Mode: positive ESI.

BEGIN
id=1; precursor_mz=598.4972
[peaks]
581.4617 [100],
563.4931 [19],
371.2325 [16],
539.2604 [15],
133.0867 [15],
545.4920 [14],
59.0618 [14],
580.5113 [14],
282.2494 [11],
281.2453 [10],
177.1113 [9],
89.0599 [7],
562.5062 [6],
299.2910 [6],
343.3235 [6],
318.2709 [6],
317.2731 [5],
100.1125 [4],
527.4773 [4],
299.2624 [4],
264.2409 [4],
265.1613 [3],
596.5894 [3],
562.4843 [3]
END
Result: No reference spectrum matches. Formula: undetermined. Low-mass fragments fit 133.0867 C6H13O3+, 89.0599 C4H9O2+. tR 2.9 min.

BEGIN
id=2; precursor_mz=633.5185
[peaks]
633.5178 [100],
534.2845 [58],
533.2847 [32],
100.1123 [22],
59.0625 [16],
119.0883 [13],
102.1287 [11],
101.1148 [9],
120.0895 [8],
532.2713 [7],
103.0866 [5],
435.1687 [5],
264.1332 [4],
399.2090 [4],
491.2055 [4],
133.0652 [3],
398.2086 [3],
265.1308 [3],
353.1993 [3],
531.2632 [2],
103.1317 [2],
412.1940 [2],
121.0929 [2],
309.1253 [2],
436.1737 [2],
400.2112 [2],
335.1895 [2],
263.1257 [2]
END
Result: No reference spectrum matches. Formula: undetermined. Low-mass fragments fit 103.0866 C4H11N2O+, 100.1123 C6H14N+. tR 2.9 min.

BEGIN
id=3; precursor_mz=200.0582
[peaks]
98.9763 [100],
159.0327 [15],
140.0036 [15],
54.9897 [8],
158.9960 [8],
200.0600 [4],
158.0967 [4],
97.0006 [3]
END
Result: Reads as calcium adduct ion (CaC7H14NO3+). tR 2.9 min.

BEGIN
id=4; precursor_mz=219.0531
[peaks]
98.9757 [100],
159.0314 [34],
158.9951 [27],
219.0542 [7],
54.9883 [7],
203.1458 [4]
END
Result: Reads as metal adduct ion. tR 2.9 min.

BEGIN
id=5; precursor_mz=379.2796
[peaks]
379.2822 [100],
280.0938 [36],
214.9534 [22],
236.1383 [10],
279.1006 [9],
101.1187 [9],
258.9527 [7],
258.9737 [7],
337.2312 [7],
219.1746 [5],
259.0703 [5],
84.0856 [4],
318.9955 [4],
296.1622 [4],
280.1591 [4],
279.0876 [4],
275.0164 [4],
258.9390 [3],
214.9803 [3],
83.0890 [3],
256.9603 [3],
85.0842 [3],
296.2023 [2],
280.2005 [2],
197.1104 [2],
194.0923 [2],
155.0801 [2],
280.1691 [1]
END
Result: Best ion formula, uncertain: C21H40NaO4+. Another ion of the same compound would help confirm this. tR 2.9 min.

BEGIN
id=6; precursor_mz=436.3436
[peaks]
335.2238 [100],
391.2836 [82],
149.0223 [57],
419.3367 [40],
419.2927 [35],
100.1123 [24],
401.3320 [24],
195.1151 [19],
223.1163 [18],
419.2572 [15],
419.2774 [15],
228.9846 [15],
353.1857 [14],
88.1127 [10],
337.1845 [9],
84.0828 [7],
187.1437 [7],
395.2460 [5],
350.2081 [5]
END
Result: Best ion formula, uncertain: C26H46NO4+. This scan alone may not settle the call. tR 2.9 min.

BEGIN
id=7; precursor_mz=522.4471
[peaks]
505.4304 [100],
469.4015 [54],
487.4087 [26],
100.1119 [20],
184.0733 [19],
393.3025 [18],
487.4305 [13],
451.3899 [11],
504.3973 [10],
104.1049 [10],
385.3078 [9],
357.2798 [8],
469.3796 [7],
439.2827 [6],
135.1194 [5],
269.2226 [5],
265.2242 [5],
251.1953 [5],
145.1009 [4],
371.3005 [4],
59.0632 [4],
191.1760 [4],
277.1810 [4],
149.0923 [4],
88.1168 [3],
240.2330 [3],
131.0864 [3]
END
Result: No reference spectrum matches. Formula: undetermined. Losses from the precursor: H2O + NH3 to 487.4087. Low-mass fragments fit 100.1119 C6H14N+. tR 2.9 min.

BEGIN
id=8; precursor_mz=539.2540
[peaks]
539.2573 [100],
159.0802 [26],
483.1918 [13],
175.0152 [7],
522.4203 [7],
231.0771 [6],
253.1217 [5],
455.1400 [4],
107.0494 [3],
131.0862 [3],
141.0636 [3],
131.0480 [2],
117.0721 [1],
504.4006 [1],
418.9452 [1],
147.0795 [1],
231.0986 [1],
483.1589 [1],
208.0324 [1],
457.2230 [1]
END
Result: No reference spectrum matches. Formula: undetermined. Losses from the precursor: C4H8 to 483.1918. Low-mass fragments fit 131.0862 C10H11+, 107.0494 C7H7O+. tR 2.9 min.

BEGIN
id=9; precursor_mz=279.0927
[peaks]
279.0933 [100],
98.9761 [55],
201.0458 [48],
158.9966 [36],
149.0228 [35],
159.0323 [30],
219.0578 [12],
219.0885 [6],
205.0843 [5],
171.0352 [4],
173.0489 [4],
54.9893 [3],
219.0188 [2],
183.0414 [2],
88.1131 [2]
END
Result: The ion is C18H16OP+. Much of the strong signal is not assigned to this ion. tR 2.9 min.

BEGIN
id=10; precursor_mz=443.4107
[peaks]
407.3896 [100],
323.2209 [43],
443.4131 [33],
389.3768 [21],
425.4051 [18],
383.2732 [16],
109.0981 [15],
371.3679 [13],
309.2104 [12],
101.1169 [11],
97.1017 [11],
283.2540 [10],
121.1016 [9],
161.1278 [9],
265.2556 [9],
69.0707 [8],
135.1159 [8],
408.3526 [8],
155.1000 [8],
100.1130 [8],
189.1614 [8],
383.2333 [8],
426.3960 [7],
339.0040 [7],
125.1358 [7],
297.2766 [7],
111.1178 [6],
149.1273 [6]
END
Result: Best ion formula, uncertain: C27H55O4+. tR 3.0 min.
Ranked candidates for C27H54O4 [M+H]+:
- 10,13-dihydroxyheptacosanoic acid, CCCCCCCCCCCCCCC(O)CCC(O)CCCCCCCCC(=O)O 0.05
- 11,14-dihydroxyheptacosanoic acid, CCCCCCCCCCCCCC(O)CCC(O)CCCCCCCCCC(=O)O 0.04
- 19,22-dihydroxyheptacosanoic acid, CCCCCC(O)CCC(O)CCCCCCCCCCCCCCCCCC(=O)O 0.04
- 18,21-dihydroxyheptacosanoic acid, CCCCCCC(O)CCC(O)CCCCCCCCCCCCCCCCC(=O)O 0.03
- other 0.84
Annotated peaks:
- 69.0707 = C5H9+
- 97.1017 = C7H13+
- 111.1178 = C8H15+
- 121.1016 = C9H13+
- 135.1159 = C10H15+
- 371.3679 = C27H47+ (H8O4 lost)
- 389.3768 = C27H49O+ (3 H2O lost)
- 407.3896 = C27H51O2+ (2 H2O lost)
- 443.4131 = C27H55O4+ (precursor)

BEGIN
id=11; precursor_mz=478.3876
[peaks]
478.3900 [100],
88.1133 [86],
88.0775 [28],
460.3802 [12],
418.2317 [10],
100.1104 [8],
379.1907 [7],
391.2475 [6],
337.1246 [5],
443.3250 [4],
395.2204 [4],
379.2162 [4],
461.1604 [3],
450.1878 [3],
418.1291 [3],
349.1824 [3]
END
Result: Best ion formula, uncertain: C29H52NO4+. This scan alone may not settle the call. tR 3.0 min.

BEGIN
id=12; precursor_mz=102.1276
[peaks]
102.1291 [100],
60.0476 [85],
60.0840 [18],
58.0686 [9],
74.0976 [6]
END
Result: Best ion formula, uncertain: C6H16N+. tR 3.0 min.

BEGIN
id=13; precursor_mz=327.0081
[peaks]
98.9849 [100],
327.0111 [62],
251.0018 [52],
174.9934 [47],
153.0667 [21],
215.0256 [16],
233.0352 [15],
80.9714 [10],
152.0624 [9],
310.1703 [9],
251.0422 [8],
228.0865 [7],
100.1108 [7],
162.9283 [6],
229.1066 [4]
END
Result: Ion C9H19Cl3O4P+, likely [M+H]+ of C9H18Cl3O4P; structure open. tR 3.0 min.

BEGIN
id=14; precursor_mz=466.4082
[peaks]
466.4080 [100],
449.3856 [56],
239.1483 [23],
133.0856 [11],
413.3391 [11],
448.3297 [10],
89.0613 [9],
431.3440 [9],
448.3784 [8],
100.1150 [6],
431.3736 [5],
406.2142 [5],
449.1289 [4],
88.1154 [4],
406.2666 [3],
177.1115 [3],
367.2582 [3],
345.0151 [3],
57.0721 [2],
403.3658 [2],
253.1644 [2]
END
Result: Ion C25H56NO6+, likely [M+NH4]+ of C25H52O6; structure open. Likely class: Organooxygen compounds. This scan alone may not settle the call. tR 3.0 min.
Ranked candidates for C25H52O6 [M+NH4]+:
- CCCCCCCCCCCCCCCOCCOCCOCCOCCOCCO 0.48
- other 0.52
Annotated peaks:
- 239.1483 = C10H23O6+
- 431.3736 = C25H51O5+ (H2O + NH3 lost)
- 449.3856 = C25H53O6+ (NH3 lost)
- 466.4080 = C25H56NO6+ (precursor)

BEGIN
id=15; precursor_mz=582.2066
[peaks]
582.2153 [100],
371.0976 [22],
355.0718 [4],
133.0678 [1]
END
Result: Reads as siloxane background ion. This scan alone may not settle the call. tR 3.0 min.

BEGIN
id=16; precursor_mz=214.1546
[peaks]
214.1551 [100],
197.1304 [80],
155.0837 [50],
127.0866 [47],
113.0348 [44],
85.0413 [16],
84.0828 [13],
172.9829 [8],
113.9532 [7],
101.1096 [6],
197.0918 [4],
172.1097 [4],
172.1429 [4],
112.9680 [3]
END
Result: Best ion formula, uncertain: C10H20N3O2+. This scan alone may not settle the call. tR 3.0 min.

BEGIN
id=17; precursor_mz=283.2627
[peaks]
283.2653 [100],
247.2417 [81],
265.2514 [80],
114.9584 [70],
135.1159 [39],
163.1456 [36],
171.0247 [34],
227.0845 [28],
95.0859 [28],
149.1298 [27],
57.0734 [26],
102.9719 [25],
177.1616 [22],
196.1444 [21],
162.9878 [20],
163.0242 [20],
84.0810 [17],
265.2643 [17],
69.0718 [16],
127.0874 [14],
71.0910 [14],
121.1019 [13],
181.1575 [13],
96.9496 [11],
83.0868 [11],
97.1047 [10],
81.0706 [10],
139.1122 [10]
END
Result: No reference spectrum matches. Formula: undetermined. Losses from the precursor: H2O to 265.2514, 2 H2O to 247.2417. Low-mass fragments fit 139.1122 C9H15O+, 95.0859 C7H11+, 81.0706 C6H9+. tR 3.0 min.

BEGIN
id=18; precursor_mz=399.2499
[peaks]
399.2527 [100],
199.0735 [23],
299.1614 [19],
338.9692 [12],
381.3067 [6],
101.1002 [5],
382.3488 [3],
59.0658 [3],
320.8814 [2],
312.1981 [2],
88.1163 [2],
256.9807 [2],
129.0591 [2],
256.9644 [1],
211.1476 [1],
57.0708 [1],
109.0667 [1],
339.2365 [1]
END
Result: Likely Tri(butoxyethyl)phosphate, CCCCOCCOP(=O)(OCCOCCCC)OCCOCCCC (C18H39O7P, [M+H]+). Likely class: Organic phosphoric acids and derivatives. tR 3.0 min.
Ranked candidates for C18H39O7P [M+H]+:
- Tri(butoxyethyl)phosphate, CCCCOCCOP(=O)(OCCOCCCC)OCCOCCCC 0.76
- other 0.24
Annotated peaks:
- 57.0708 = C4H9+ from *CCCC
- 199.0735 = C6H16O5P+
- 211.1476 = C16H19+
- 299.1614 = C12H28O6P+ from *OP(=O)(OCCOCCCC)OCCOCCCC
- 399.2527 = C18H40O7P+ (precursor)

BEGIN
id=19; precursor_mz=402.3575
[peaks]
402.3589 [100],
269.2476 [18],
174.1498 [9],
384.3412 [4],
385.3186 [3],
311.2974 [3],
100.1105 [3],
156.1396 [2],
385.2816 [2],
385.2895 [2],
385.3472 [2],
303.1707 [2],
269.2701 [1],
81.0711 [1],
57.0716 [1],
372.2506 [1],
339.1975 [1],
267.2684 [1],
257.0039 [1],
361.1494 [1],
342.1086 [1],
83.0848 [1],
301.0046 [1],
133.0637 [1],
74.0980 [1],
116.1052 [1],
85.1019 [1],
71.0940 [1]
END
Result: Best ion formula, uncertain: C23H48NO4+. tR 3.0 min.
Annotated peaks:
- 83.0848 = C6H11+
- 174.1498 = C9H20NO2+
- 267.2684 = C18H35O+
- 269.2476 = C17H33O2+
- 402.3589 = C23H48NO4+ (precursor)

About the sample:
Run type: pooled QC
Method: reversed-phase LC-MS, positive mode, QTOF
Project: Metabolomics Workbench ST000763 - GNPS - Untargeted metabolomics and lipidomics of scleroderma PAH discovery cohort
Tags: Metabolomics Workbench, ST000763, MS analysis
Repository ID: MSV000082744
